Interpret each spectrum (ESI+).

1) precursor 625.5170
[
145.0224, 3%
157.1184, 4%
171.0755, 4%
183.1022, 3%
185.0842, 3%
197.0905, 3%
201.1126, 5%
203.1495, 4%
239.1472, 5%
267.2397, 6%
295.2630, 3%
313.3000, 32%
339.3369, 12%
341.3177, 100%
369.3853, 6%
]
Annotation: Ion formula C41H69O4+; adduct and structure open. This scan alone may not settle the call. It comes off at 55.1 min.

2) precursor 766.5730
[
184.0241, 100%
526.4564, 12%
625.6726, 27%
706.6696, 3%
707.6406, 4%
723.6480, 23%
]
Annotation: Ion formula probably C44H81NO7P+. It comes off at 57.0 min.

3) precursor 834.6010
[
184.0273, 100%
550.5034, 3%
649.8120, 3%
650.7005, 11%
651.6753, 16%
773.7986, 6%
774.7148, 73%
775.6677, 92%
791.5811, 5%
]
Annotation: Ion formula probably C48H85NO8P+. Some main peaks are unassigned, so the spectrum may be mixed. It comes off at 57.1 min.

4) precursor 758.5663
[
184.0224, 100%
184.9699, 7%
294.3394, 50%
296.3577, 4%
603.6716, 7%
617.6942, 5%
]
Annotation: Ion formula C42H81NO8P+; adduct and structure open. This scan alone may not settle the call. It comes off at 57.8 min.

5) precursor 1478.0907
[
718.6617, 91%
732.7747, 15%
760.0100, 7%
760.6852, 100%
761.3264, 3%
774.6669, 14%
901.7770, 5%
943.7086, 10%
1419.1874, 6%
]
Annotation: Ion formula probably C82H156N2NaO14P2+. Another ion of the same compound would help confirm this. Some main peaks are unassigned, so the spectrum may be mixed. It comes off at 58.0 min.

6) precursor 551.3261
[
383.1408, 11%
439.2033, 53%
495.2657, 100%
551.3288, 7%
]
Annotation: Mass differences fit C4H8 to 495.2657. Peaks explained: 495.2657 C30H40O4P+, 439.2033 C26H32O4P+, 383.1408 C22H24O4P+. Likely formula C34H47O4P ([M+H]+, ion C34H48O4P+). It comes off at 58.7 min.
Ranked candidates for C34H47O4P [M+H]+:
- bis(2,4-ditert-butylphenyl) phenyl phosphate, CC(C)(C)c1ccc(OP(=O)(Oc2ccccc2)Oc2ccc(C(C)(C)C)cc2C(C)(C)C)c(C(C)(C)C)c1 (28%)
- CC(C)(C)c1ccc(OP(=O)(Oc2ccc(C(C)(C)C)cc2)Oc2ccc(C(C)(C)C)cc2C(C)(C)C)cc1 (in silico) (3%)
- something else (69%)

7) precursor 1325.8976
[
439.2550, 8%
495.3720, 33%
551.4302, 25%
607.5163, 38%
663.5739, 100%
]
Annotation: Ion formula probably C84H127O8P2+. Another ion of the same compound would help confirm this. Some main peaks are unassigned, so the spectrum may be mixed. It comes off at 58.8 min.

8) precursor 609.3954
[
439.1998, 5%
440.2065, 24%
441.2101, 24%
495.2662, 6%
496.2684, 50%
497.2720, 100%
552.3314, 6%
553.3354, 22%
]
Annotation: Mass differences fit C4H8 to 553.3354. Ion formula probably C38H56O4P+. The selected precursor is its M+2 isotope peak. It comes off at 58.8 min.

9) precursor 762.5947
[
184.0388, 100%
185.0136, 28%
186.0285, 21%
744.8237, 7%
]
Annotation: Likely formula C42H84NO8P ([M+H]+, ion C42H85NO8P+). Class: Glycerophospholipids. This scan alone may not settle the call. It comes off at 59.1 min.

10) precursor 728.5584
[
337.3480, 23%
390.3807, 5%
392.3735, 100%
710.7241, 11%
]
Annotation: Ion formula probably C41H79NO7P+. This scan alone may not settle the call. Some main peaks are unassigned, so the spectrum may be mixed. It comes off at 59.2 min.

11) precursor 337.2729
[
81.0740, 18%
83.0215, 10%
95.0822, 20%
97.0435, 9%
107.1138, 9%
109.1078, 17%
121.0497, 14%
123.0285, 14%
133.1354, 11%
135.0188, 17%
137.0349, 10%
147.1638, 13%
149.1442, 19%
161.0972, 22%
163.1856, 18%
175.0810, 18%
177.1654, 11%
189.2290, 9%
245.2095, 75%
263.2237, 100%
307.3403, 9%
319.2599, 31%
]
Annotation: Ion formula probably C21H37O3+. Some main peaks are unassigned, so the spectrum may be mixed. It comes off at 59.3 min.

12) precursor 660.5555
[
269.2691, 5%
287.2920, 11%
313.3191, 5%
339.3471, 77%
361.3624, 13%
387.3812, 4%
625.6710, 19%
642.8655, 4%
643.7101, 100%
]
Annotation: Ion formula C41H74NO5+; adduct and structure open. This scan alone may not settle the call. Some main peaks are unassigned, so the spectrum may be mixed. It comes off at 59.3 min.

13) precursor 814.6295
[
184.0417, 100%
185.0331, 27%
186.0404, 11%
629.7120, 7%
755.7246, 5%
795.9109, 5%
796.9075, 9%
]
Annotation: Ion formula probably C46H89NO8P+. Some main peaks are unassigned, so the spectrum may be mixed. It comes off at 59.6 min.

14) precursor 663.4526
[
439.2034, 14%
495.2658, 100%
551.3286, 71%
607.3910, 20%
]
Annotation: Mass differences fit C4H8 to 607.3910. Main product ions: 607.3910 C38H56O4P+, 551.3286 C34H48O4P+, 495.2658 C30H40O4P+, 439.2034 C26H32O4P+. [M+H]+ of C42H63O4P, probably Tris(2,4-di-tert-butylphenyl)phosphate, CC(C)(C)c1ccc(OP(=O)(Oc2ccc(C(C)(C)C)cc2C(C)(C)C)Oc2ccc(C(C)(C)C)cc2C(C)(C)C)c(C(C)(C)C)c1. Class: Organic phosphoric acids and derivatives. It comes off at 59.7 min.
Ranked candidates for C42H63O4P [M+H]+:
- Tris(2,4-di-tert-butylphenyl)phosphate, CC(C)(C)c1ccc(OP(=O)(Oc2ccc(C(C)(C)C)cc2C(C)(C)C)Oc2ccc(C(C)(C)C)cc2C(C)(C)C)c(C(C)(C)C)c1 (80%)
- tris(3,5-ditert-butylphenyl) phosphate, CC(C)(C)c1cc(OP(=O)(Oc2cc(C(C)(C)C)cc(C(C)(C)C)c2)Oc2cc(C(C)(C)C)cc(C(C)(C)C)c2)cc(C(C)(C)C)c1 (4%)
- something else (16%)

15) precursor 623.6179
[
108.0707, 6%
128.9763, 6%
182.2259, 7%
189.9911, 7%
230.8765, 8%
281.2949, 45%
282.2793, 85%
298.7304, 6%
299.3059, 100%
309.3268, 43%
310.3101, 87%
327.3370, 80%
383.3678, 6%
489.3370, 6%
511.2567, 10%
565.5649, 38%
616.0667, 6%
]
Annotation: Formula candidates: C38H79N4O2+ (score 0.34, explains 69%). It comes off at 60.2 min.

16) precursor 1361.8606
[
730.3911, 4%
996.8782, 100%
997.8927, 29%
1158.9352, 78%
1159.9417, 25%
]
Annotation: Tentatively CCCCCCCCCCCCCC=CC(O)C(COC1OC(CO)C(OC2OC(CO)C(OC3OC(CO)C(O)C(O)C3NC(C)=O)C(OC3OC(CO)C(O)C(O)C3O)C2O)C(O)C1O)NC(=O)CCCCCCCCCCCCCCCCCCCCCCC or a related isomer (C68H126N2O23, [M+Na]+). This scan alone may not settle the call. It comes off at 60.6 min.

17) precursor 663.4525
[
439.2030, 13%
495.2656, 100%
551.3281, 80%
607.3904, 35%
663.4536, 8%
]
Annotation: Mass differences fit C4H8 to 607.3904. Main product ions: 551.3281 C34H48O4P+, 495.2656 C30H40O4P+. [M+H]+ of C42H63O4P, probably Tris(2,4-di-tert-butylphenyl)phosphate, CC(C)(C)c1ccc(OP(=O)(Oc2ccc(C(C)(C)C)cc2C(C)(C)C)Oc2ccc(C(C)(C)C)cc2C(C)(C)C)c(C(C)(C)C)c1. Class: Organic phosphoric acids and derivatives. It comes off at 60.8 min.
Ranked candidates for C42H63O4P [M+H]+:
- Tris(2,4-di-tert-butylphenyl)phosphate, CC(C)(C)c1ccc(OP(=O)(Oc2ccc(C(C)(C)C)cc2C(C)(C)C)Oc2ccc(C(C)(C)C)cc2C(C)(C)C)c(C(C)(C)C)c1 (80%)
- tris(3,5-ditert-butylphenyl) phosphate, CC(C)(C)c1cc(OP(=O)(Oc2cc(C(C)(C)C)cc(C(C)(C)C)c2)Oc2cc(C(C)(C)C)cc(C(C)(C)C)c2)cc(C(C)(C)C)c1 (4%)
- something else (16%)

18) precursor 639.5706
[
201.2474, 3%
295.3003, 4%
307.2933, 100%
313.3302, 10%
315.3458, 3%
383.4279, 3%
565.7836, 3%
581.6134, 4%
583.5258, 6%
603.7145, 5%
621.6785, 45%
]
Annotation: Ion formula probably C43H75O3+. This scan alone may not settle the call. Some main peaks are unassigned, so the spectrum may be mixed. It comes off at 60.8 min.

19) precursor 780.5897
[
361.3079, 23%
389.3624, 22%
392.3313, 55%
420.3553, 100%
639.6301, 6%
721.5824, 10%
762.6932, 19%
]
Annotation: Ion formula C45H83NO7P+; adduct and structure open. This scan alone may not settle the call. It comes off at 61.5 min.

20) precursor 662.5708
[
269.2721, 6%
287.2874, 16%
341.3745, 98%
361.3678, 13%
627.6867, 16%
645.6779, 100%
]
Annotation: Ion formula C41H76NO5+; adduct and structure open. This scan alone may not settle the call. Some main peaks are unassigned, so the spectrum may be mixed. It comes off at 61.6 min.

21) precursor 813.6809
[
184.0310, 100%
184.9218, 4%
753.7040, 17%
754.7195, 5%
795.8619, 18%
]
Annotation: Probably SM 42:2;O2, C47H93N2O6P, as [M+H]+. Another ion of the same compound would help confirm this. It comes off at 62.1 min.

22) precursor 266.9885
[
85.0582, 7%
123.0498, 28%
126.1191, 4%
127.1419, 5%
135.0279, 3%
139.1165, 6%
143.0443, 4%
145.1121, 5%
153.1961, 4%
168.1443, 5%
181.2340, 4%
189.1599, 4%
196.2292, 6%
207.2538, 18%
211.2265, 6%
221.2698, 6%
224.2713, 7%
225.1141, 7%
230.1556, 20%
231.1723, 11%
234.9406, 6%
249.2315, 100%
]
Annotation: Likely inorganic or metal-containing ion. This scan alone may not settle the call. It comes off at 62.7 min.

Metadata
Sample origin: Papio anubis
Mass spectrometer: LTQ Orbitrap Velos (Thermo Scientific)
Preparation in this study: Lipid extraction from fetal left ventricle tissue; nanoACQUITY UPLC HSS T3 reverse-phase column, positive ESI, LTQ Orbitrap Velos, m/z 200-2000.
Material: fetal cardiac tissue
Dataset: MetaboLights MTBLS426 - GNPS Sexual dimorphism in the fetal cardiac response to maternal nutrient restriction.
